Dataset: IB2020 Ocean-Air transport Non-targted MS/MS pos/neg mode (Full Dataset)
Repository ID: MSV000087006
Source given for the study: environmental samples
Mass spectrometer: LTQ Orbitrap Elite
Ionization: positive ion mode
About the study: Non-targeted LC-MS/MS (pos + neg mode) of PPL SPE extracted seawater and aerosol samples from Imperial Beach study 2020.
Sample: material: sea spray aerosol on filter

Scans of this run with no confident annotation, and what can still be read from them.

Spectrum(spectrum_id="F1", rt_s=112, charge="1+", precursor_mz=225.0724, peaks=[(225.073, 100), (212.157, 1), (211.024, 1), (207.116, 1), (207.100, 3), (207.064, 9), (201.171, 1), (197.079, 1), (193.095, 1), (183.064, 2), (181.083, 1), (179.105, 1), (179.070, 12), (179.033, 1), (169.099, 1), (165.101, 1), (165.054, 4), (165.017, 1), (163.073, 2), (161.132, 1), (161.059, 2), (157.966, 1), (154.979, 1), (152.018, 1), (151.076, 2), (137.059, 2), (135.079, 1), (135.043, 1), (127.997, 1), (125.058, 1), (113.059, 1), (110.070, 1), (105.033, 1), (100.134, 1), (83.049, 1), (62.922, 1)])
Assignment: Ion C9H14NaO5+, likely [M+Na]+ of C9H14O5; structure open.

Spectrum(spectrum_id="F2", rt_s=200, charge="1+", precursor_mz=323.1096, peaks=[(323.110, 100, "precursor"), (305.188, 1), (305.136, 2), (305.099, 6, "C14H18NaO6+ loss of H2O"), (305.067, 1), (287.090, 1), (279.121, 4), (279.085, 1), (277.106, 2), (269.046, 1), (265.105, 2, "C12H18NaO5+ loss of C2H2O2"), (265.070, 1), (263.090, 2, "C14H15O5+ loss of H5NaO2"), (261.110, 2, "C13H18NaO4+ loss of CH2O3"), (259.096, 1), (249.111, 1, "C14H17O4+ loss of H3NaO3"), (249.074, 1, "C13H13O5+ loss of CH7NaO2"), (245.079, 1, "C14H13O4+ loss of H7NaO3"), (235.095, 2, "C13H15O4+ loss of CH5NaO3"), (233.116, 1), (227.195, 1), (221.079, 1), (219.101, 1, "C13H15O3+"), (219.065, 1, "C12H11O4+"), (210.168, 3), (209.165, 2), (207.063, 1, "C9H12NaO4+"), (205.084, 1), (197.043, 1, "C9H9O5+"), (195.064, 1, "C10H11O4+"), (189.091, 1, "C12H13O2+"), (175.076, 1, "C11H11O2+"), (151.073, 1, "C7H12NaO2+"), (137.059, 1, "C8H9O2+"), (99.044, 1, "C5H7O2+"), (81.016, 1)])
Assignment: Ion C14H20NaO7+, likely [M+Na]+ of C14H20O7; structure open. Confidence 0.88.

Spectrum(spectrum_id="F3", rt_s=224, charge="1+", precursor_mz=194.1148, peaks=[(194.115, 100, "precursor"), (176.143, 1), (176.069, 2), (148.075, 1), (134.060, 1), (110.060, 12, "C6H8NO+ loss of C3H9NaO"), (85.101, 1, "C6H13+")])
Assignment: Tentative composition C9H17NNaO2+. Confidence 0.75.
